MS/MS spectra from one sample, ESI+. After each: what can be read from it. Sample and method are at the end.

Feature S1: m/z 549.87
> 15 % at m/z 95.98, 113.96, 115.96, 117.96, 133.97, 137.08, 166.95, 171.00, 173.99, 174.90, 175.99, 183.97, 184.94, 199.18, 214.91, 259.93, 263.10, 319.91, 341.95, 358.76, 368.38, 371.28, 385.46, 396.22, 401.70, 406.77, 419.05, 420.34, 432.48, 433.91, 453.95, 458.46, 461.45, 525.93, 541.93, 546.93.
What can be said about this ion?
Reads as inorganic or metal-containing ion. It comes off at 575 s.

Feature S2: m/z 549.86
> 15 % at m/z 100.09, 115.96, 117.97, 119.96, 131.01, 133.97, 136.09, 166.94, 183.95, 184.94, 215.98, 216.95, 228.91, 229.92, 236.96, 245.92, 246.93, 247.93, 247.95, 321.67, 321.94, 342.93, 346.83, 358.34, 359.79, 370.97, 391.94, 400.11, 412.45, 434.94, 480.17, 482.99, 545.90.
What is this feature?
Reads as inorganic or metal-containing ion. It comes off at 576 s.

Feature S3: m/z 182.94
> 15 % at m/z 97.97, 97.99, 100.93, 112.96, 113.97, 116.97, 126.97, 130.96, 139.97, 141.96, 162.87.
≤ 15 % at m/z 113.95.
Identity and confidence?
Reads as inorganic or metal-containing ion. It comes off at 577 s.

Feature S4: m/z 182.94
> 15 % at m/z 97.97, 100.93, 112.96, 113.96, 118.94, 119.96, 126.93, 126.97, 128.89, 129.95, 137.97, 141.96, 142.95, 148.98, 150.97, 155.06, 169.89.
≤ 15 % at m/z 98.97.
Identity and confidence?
Reads as inorganic or metal-containing ion. It comes off at 579 s.

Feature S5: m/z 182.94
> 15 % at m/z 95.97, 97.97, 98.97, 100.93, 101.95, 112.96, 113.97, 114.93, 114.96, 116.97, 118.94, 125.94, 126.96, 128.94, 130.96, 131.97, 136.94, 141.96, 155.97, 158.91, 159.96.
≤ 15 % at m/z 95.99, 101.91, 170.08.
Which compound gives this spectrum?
Reads as inorganic or metal-containing ion. It comes off at 581 s.

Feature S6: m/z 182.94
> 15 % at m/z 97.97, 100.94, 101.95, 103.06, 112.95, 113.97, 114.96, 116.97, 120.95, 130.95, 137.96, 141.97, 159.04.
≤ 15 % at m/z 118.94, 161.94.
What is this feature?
Reads as inorganic or metal-containing ion. It comes off at 587 s.

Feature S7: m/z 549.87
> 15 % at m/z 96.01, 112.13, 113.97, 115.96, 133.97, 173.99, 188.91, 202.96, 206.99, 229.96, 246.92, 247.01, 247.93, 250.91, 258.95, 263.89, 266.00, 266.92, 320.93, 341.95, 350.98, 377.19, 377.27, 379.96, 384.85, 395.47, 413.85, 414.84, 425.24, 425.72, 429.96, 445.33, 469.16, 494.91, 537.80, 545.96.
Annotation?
Reads as inorganic or metal-containing ion. It comes off at 592 s.

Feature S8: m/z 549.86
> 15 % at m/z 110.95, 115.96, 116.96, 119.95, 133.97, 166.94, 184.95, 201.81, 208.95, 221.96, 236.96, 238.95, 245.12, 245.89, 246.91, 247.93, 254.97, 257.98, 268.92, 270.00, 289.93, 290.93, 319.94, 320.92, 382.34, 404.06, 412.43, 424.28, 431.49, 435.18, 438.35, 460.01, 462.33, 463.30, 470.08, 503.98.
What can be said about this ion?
Reads as inorganic or metal-containing ion. It comes off at 595 s.

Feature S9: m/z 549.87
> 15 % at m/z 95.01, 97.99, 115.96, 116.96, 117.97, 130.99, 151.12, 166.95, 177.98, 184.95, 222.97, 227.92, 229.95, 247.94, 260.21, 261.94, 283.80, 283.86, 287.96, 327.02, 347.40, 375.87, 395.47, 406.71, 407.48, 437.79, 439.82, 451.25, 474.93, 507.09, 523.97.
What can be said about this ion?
Reads as inorganic or metal-containing ion. It comes off at 597 s.

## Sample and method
MS platform: maXis
Preparation in this study: Compounds diluted from 10 mM DMSO stock into methanol to 10 µM; Kinetex C18 column, 7 min water-acetonitrile gradient with 0.1% formic acid, Bruker maXis qTOF, positive ESI, data-dependent MS/MS.
Method: Bruker maXis qTOF, C18, positive ESI, data-dependent MS/MS
Run type: standard
Material: Cyclo(tryptophyltryptophyl)
Extract: methanol
Title: Pretwick Phytochemical Library (NIH)
